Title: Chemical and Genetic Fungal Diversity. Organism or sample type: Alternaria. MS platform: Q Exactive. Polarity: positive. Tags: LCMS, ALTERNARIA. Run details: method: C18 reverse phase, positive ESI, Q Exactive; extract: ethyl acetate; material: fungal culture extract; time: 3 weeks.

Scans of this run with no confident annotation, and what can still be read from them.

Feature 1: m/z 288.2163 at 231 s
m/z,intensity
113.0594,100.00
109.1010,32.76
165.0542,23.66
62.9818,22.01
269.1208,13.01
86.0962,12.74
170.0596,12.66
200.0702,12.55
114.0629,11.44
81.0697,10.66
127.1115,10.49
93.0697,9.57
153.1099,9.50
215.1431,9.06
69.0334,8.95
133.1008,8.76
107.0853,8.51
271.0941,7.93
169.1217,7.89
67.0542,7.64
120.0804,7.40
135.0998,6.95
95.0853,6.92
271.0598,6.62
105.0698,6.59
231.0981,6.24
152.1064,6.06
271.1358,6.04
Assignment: Ion C15H30NO4+, likely [M+NH4]+ of C15H26O4; structure open.
Peaks:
67.0542 = C5H7+
69.0334 = C4H5O+
81.0697 = C6H9+
93.0697 = C7H9+
95.0853 = C7H11+
105.0698 = C8H9+
107.0853 = C8H11+
109.1010 = C8H13+
113.0594 = C6H9O2+
127.1115 = C8H15O+
133.1008 = C10H13+
152.1064 = C9H14NO+
169.1217 = C10H17O2+

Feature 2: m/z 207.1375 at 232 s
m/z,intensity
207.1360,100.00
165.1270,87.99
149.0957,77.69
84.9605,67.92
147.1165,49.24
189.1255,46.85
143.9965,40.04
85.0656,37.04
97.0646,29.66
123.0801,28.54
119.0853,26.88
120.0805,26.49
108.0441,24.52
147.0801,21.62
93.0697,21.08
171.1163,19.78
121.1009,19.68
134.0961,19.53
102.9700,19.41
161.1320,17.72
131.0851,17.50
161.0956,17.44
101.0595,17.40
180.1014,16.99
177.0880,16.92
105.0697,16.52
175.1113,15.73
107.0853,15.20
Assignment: Precursor loses 2 H2O to 171.1163, C2H2O to 165.1270, CH2O2 to 161.1320, C2H4O2 to 147.1165. Small ions: 165.1270 C11H17O+, 161.1320 C12H17+, 149.0957 C10H13O+, 147.1165 C11H15+, 134.0961 C9H12N+, 131.0851 C10H11+, 123.0801 C8H11O+, 119.0853 C9H11+, 107.0853 C8H11+, 105.0697 C8H9+, 101.0595 C5H9O2+, 97.0646 C6H9O+, 93.0697 C7H9+. No formula scored well. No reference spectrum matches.

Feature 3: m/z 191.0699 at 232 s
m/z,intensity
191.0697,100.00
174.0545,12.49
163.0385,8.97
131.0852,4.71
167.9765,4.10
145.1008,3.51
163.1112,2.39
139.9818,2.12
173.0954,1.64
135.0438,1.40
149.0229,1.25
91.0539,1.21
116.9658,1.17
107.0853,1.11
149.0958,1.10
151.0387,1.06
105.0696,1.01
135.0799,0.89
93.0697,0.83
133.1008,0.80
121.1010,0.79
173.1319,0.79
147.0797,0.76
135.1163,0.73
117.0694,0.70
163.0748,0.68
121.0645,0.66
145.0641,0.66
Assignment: Tentative composition C11H11O3+.

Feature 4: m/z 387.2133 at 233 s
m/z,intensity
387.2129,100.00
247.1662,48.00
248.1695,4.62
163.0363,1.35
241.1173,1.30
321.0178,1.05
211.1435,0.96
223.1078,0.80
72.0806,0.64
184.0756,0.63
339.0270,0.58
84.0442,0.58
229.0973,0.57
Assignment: Ion C21H32NaO5+, likely [M+Na]+ of C21H32O5; structure open. This scan alone may not settle the call.
Peaks:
247.1662 = C14H24NaO2+
387.2129 = precursor

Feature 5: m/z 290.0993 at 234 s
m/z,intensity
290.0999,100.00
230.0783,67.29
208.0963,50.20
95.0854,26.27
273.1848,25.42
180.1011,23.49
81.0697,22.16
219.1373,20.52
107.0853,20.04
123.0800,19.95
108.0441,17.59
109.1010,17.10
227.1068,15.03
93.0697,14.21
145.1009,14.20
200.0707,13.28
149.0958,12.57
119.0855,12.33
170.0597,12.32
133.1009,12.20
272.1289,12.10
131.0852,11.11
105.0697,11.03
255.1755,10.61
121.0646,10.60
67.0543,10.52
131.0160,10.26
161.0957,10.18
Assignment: Tentative composition C13H17NNaO5+.
Peaks:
67.0543 = C5H7+
81.0697 = C6H9+
93.0697 = C7H9+
95.0854 = C7H11+
105.0697 = C8H9+
107.0853 = C8H11+
108.0441 = C6H6NO+
109.1010 = C8H13+
119.0855 = C9H11+
121.0646 = C8H9O+
123.0800 = C8H11O+
131.0852 = C10H11+
133.1009 = C10H13+
145.1009 = C11H13+
149.0958 = C10H13O+
161.0957 = C11H13O+
170.0597 = C11H8NO+
180.1011 = C10H14NO2+
200.0707 = C12H10NO2+ (loss of CH7NaO3)
208.0963 = C11H14NO3+ (loss of C2H3NaO2)
230.0783 = C11H13NNaO3+ (loss of C2H4O2)
290.0999 = precursor

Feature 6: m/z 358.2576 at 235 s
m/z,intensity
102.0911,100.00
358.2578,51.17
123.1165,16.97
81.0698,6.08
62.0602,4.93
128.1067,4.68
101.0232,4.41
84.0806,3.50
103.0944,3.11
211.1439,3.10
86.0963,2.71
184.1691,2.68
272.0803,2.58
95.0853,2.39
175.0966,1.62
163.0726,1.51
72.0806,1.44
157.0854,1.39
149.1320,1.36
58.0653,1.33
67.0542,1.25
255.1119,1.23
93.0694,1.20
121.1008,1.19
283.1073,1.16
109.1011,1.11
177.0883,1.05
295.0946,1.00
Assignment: Tentative composition C19H36NO5+.
Structure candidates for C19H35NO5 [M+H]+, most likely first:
CCCCOC(=O)CCC(=O)OC1CC(C)(C)N(CCO)C(C)(C)C1 (in silico): 0.12
none of these: 0.88
Peaks:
62.0602 = C2H8NO+
81.0698 = C6H9+
101.0232 = C4H5O3+
102.0911 = C5H12NO+
123.1165 = C9H15+
128.1067 = C7H14NO+
358.2578 = precursor

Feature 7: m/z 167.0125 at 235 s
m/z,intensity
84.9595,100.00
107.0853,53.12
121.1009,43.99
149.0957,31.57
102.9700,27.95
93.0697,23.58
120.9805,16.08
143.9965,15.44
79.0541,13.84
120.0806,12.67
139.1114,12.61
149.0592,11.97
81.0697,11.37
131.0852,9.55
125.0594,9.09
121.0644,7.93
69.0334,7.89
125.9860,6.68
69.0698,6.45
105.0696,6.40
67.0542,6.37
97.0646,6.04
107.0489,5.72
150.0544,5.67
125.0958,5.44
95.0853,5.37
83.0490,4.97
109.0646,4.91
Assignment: Likely calcium adduct ion: CaC5H7N2O2+. This scan alone may not settle the call.

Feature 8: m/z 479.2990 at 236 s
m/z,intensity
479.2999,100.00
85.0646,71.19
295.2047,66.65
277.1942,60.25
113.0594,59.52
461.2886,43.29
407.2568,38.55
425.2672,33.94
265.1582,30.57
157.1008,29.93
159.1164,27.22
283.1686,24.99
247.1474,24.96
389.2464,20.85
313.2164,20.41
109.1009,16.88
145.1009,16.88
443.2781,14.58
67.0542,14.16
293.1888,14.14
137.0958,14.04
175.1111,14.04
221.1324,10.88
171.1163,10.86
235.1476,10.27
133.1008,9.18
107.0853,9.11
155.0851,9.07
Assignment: Ion C27H43O7+, likely [M+H]+ of C27H42O7; structure open. Class: Steroids and steroid derivatives.
Peaks:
67.0542 = C5H7+
85.0646 = C5H9O+
107.0853 = C8H11+
109.1009 = C8H13+
113.0594 = C6H9O2+
133.1008 = C10H13+
137.0958 = C9H13O+
145.1009 = C11H13+
155.0851 = C12H11+
157.1008 = C12H13+
159.1164 = C12H15+
171.1163 = C13H15+
175.1111 = C12H15O+
221.1324 = C17H17+
235.1476 = C18H19+
247.1474 = C19H19+
313.2164 = C21H29O2+
389.2464 = C27H33O2+ (loss of H10O5)
407.2568 = C27H35O3+ (loss of H8O4)
425.2672 = C27H37O4+ (loss of 3 H2O)
443.2781 = C27H39O5+ (loss of 2 H2O)
461.2886 = C27H41O6+ (loss of H2O)
479.2999 = precursor

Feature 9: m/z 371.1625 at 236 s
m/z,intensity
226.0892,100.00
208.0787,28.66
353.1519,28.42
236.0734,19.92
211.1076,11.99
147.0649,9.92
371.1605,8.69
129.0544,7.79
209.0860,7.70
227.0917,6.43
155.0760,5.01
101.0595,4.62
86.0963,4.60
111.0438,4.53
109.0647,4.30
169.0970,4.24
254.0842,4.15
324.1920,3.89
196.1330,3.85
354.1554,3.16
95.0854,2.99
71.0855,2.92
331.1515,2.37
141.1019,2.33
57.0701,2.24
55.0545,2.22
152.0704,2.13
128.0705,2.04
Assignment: Precursor loses H2O to 353.1519. Ranked ion formulas (unconfirmed): C17H27N2O5S+ (94% of fragment height). The first would be C17H26N2O5S as [M+H]+. Under C17H27N2O5S+: peaks explained: 353.1519 C17H25N2O4S+, 254.0842 C12H16NO3S+, 236.0734 C12H14NO2S+, 226.0892 C11H16NO2S+, 211.1076 C10H15N2O3+, 208.0787 C11H14NOS+, 169.0970 C8H13N2O2+, 147.0649 C6H11O4+, 129.0544 C6H9O3+, 111.0438 C6H7O2+, 109.0647 C7H9O+, 101.0595 C5H9O2+, 86.0963 C5H12N+. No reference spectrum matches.

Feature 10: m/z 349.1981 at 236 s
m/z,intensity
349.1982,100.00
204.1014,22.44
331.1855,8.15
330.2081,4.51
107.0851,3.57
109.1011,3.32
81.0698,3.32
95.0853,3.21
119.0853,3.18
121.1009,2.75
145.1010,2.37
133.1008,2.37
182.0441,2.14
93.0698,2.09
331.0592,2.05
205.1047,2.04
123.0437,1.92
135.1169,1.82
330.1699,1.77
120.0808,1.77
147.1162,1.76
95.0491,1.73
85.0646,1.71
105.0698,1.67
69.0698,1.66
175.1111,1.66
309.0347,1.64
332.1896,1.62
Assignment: Tentative composition C18H30NaO5+. This scan alone may not settle the call.

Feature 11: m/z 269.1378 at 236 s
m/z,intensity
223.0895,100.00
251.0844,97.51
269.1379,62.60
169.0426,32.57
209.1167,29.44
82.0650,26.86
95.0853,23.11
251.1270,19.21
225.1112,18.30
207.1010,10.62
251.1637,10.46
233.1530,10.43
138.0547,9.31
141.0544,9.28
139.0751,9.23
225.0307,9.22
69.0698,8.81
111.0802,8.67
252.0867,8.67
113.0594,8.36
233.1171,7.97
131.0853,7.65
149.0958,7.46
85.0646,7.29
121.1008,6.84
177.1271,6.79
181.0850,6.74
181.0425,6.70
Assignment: Ion C14H21O5+, likely [M+H]+ of C14H20O5; structure open. Much of the strong signal is not assigned to this ion.

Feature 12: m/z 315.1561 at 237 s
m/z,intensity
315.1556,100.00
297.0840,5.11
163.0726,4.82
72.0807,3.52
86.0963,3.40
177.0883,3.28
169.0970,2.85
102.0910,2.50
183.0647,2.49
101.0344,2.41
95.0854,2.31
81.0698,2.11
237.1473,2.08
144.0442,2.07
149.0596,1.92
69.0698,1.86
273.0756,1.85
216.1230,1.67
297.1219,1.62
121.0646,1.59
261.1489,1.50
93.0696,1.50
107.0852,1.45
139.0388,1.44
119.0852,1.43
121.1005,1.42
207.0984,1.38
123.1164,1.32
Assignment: Small ions: 169.0970 C8H13N2O2+, 139.0388 C7H7O3+, 123.1164 C9H15+, 121.0646 C8H9O+, 119.0852 C9H11+, 107.0852 C8H11+, 102.0910 C5H12NO+, 101.0344 C3H5N2O2+, 95.0854 C7H11+, 93.0696 C7H9+, 86.0963 C5H12N+, 81.0698 C6H9+, 72.0807 C4H10N+, 69.0698 C5H9+. No formula scored well. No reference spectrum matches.

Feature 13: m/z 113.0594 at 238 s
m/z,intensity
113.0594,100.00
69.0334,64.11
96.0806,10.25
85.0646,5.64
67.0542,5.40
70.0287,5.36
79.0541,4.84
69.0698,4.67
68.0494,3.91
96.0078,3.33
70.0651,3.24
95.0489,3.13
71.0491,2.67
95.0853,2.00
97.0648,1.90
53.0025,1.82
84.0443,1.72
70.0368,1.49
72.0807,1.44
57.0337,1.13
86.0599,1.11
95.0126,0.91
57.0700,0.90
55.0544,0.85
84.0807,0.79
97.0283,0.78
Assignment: Tentatively (Hydroxyethyl)methacrylate, C=C(C)C(=O)OCCO (C6H10O3, [M+H-H2O]+).
Structure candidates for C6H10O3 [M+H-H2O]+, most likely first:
(Hydroxyethyl)methacrylate, C=C(C)C(=O)OCCO: 0.66
none of these: 0.34
Peaks:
67.0542 = C5H7+ (loss of CH2O2)
69.0334 = C4H5O+ (loss of C2H4O)
69.0698 = C5H9+ (loss of CO2)
71.0491 = C4H7O+ (loss of C2H2O)
85.0646 = C5H9O+ (loss of CO)
95.0489 = C6H7O+ (loss of H2O)
113.0594 = precursor

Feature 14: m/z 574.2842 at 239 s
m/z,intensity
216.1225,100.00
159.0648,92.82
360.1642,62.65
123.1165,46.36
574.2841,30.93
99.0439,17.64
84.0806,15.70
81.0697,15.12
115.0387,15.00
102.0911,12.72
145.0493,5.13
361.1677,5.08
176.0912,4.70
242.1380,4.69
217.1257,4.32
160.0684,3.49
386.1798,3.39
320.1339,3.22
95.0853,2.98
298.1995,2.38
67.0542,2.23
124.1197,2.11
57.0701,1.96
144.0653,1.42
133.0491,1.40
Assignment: Tentative composition C27H44NO12+.
Peaks:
81.0697 = C6H9+
84.0806 = C5H10N+
99.0439 = C5H7O2+
102.0911 = C5H12NO+
115.0387 = C5H7O3+
123.1165 = C9H15+
145.0493 = C6H9O4+
159.0648 = C7H11O4+
176.0912 = C7H14NO4+
216.1225 = C10H18NO4+
242.1380 = C12H20NO4+
360.1642 = C16H26NO8+
574.2841 = precursor

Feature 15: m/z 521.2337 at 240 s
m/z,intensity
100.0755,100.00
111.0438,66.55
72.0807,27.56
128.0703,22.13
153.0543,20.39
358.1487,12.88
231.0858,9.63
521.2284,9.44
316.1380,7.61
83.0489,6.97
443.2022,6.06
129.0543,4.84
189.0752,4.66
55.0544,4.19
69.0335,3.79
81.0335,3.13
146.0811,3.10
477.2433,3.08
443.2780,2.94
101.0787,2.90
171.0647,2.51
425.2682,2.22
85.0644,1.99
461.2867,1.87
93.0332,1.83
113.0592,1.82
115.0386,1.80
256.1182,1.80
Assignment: Ion C22H37N2O12+, likely [M+H]+ of C22H36N2O12; structure open. Class: Carboxylic acids and derivatives.
Peaks:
55.0544 = C4H7+
72.0807 = C4H10N+
83.0489 = C5H7O+
100.0755 = C5H10NO+
111.0438 = C6H7O2+
128.0703 = C6H10NO2+
129.0543 = C6H9O3+
153.0543 = C8H9O3+
189.0752 = C8H13O5+
231.0858 = C10H15O6+
316.1380 = C14H22NO7+
358.1487 = C16H24NO8+
443.2022 = C20H31N2O9+ (loss of C2H6O3)
521.2284 = precursor

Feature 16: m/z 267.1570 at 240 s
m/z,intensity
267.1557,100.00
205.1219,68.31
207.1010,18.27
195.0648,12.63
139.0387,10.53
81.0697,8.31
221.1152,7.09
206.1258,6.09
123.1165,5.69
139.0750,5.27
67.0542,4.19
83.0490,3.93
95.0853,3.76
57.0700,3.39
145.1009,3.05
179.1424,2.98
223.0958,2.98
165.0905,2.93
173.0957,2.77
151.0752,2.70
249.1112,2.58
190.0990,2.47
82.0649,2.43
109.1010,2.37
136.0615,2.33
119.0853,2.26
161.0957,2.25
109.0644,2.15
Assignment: Tentative composition C13H24NaO4+. This ion alone may not settle the call.

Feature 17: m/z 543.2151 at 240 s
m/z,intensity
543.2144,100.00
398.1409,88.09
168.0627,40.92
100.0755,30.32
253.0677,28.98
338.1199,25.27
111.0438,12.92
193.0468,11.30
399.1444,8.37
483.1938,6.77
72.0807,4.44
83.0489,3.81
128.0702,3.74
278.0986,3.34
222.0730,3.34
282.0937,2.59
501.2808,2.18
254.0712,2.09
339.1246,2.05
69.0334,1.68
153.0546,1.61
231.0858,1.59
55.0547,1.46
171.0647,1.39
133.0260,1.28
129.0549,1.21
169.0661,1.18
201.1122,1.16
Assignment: Ion C22H36N2NaO12+, likely [M+Na]+ of C22H36N2O12; structure open. This ion alone may not settle the call.
Peaks:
72.0807 = C4H10N+
83.0489 = C5H7O+
100.0755 = C5H10NO+
111.0438 = C6H7O2+
128.0702 = C6H10NO2+
168.0627 = C6H11NNaO3+
193.0468 = C8H10NaO4+
253.0677 = C10H14NaO6+
338.1199 = C14H21NNaO7+
398.1409 = C16H25NNaO9+
483.1938 = C20H32N2NaO10+ (loss of C2H4O2)
543.2144 = precursor

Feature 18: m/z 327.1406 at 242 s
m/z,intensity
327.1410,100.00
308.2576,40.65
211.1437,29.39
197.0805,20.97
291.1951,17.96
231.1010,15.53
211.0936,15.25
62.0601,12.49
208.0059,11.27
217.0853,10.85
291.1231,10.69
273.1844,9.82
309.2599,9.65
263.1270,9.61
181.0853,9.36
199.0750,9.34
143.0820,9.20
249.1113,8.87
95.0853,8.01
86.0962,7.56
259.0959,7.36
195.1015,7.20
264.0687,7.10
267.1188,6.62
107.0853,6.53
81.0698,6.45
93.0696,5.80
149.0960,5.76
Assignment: Precursor loses C2H4O2 to 267.1188. Small ions: 149.0960 C10H13O+, 107.0853 C8H11+, 95.0853 C7H11+, 93.0696 C7H9+, 86.0962 C5H12N+, 81.0698 C6H9+, 62.0601 C2H8NO+. No formula scored well. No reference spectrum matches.

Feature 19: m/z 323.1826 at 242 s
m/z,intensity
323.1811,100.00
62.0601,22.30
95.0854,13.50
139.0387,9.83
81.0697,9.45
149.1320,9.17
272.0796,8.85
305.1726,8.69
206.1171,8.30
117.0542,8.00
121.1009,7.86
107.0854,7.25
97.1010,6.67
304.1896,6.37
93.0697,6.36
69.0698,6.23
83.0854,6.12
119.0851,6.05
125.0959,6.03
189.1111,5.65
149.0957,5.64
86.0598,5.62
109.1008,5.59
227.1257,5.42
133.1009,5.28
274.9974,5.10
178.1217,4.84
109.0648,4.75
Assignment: Precursor loses H2O to 305.1726. Small ions: 149.1320 C11H17+, 133.1009 C10H13+, 125.0959 C8H13O+, 119.0851 C9H11+, 117.0542 C5H9O3+, 109.1008 C8H13+, 109.0648 C7H9O+, 107.0854 C8H11+, 97.1010 C7H13+, 95.0854 C7H11+, 93.0697 C7H9+, 86.0598 C4H8NO+, 83.0854 C6H11+, 81.0697 C6H9+, 69.0698 C5H9+, 62.0601 C2H8NO+. No formula scored well. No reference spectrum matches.
